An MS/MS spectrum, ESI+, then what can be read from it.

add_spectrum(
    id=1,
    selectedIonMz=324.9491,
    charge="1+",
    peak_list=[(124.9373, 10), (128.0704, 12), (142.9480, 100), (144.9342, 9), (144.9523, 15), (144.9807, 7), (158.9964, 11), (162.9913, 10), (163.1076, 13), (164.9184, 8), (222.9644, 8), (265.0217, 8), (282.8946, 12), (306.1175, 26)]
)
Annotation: No confident formula. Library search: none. RT = 0.2 min

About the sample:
Organism: Homo sapiens
MS platform: Q Exactive
Preparation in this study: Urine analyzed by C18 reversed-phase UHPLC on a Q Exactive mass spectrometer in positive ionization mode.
Method: C18 RP-UHPLC positive mode, Q Exactive
Clinical group: type 1 diabetes
Material: urine
Dataset: SEED Grants - - Urine
Keywords: GNPS, Urine, SEED Grants, Metabolomics
